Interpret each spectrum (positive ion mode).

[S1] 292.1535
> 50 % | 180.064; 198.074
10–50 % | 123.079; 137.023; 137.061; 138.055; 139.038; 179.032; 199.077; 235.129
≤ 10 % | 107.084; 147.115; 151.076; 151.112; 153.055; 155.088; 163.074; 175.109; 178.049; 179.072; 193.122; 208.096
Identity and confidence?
C16H22NO4+; most likely C16H21NO4 as [M+H]+. No structure assigned. Estimated probability 0.80. RT 3.8 min.
Annotated peaks: 198.074 C9H12NO4+; 180.064 C9H10NO3+; 179.032 C9H7O4+; 175.109 C12H15O+; 163.074 C10H11O2+; 147.115 C11H15+; 139.038 C7H7O3+; 137.023 C7H5O3+; 123.079 C8H11O+; 107.084 C8H11+

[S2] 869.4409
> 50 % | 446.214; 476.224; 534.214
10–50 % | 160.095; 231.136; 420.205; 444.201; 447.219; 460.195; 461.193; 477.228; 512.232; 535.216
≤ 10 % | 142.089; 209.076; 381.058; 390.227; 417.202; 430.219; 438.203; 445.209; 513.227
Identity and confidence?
C44H66N2NaO14+; most likely C22H33NO7 as [2M+Na]+. No structure assigned. Likely class: Naphthofurans. Another ion of the same compound would help confirm this. Estimated probability 0.88. RT 3.8 min.
Annotated peaks: 534.214 C23H36NO13+; 476.224 C25H34NO8+; 446.214 C24H32NO7+; 438.203 C29H28NO3+; 430.219 C24H32NO6+; 420.205 C15H34NO12+; 231.136 C15H19O2+; 209.076 C9H14NaO4+; 160.095 C7H14NO3+

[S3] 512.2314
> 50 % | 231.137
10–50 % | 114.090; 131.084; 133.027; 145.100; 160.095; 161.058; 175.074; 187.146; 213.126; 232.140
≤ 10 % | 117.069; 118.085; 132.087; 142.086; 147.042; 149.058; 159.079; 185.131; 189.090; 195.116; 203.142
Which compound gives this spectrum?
Fragments with one fitting formula: 160.095 C7H14NO3+, 145.100 C11H13+, 131.084 C10H11+, 118.085 C5H12NO2+. No confident formula. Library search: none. RT 3.8 min.

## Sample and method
Organism or sample type: Tausonia pullulans
MS platform: impact HD
Preparation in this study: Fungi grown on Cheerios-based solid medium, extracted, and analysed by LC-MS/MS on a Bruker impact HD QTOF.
Material: fungal culture extract
Medium: Cheerios-based medium
Study: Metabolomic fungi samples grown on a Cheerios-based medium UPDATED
Tags: Metabolomic, fungi, Microbes, Cheerios
Accession: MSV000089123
